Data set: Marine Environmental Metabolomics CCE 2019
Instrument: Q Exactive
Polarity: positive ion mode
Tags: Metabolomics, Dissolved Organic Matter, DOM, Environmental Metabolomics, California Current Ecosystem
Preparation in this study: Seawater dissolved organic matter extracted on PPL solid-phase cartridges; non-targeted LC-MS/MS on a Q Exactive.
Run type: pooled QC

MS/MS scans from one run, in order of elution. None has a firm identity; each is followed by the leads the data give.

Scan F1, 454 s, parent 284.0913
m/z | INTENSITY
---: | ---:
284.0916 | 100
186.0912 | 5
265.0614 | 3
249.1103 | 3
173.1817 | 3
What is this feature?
Ion formula probably C16H14NO4+.

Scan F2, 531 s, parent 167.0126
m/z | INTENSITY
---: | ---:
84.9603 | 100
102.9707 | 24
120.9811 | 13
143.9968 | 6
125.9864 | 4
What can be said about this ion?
Reads as inorganic or metal-containing ion. Estimated probability 0.80.

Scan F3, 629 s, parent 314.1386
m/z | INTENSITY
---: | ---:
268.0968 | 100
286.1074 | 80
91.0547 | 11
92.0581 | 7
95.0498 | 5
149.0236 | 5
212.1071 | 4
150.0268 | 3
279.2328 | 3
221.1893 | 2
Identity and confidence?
Likely Coumarin 314, CCOC(=O)c1cc2cc3c4c(c2oc1=O)CCCN4CCC3 (C18H19NO4, [M+H]+). Estimated probability 0.87.
Assigned peaks: 286.1074 = C16H16NO4+ loss of C2H4; 268.0968 = C16H14NO3+ loss of C2H6O; 212.1071 = C14H14NO+ loss of C4H6O3; 149.0236 = C8H5O3+ loss of C10H15NO; 95.0498 = C6H7O+; 91.0547 = C7H7+ benzyl/tropylium
Chance of each structure for C18H19NO4 [M+H]+: Coumarin 314, CCOC(=O)c1cc2cc3c4c(c2oc1=O)CCCN4CCC3, p=87%; other, p=13%

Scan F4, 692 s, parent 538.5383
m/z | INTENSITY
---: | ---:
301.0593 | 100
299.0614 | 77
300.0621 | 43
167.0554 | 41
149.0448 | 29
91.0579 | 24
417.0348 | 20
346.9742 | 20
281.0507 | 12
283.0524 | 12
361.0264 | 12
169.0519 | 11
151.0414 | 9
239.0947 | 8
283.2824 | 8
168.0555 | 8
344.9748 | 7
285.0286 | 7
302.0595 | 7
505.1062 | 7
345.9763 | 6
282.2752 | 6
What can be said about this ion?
Low-mass fragments fit 168.0555 C10H6N3+, 149.0448 C5H9O5+.

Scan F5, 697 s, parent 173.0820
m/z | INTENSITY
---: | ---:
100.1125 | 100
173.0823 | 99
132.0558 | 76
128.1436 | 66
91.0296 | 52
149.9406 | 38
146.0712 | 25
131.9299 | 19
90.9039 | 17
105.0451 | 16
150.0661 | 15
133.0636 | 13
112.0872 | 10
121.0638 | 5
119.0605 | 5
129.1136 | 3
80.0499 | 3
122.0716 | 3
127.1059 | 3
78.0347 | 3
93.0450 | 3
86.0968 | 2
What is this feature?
The ion is C9H9N4+. This scan alone may not settle the call.
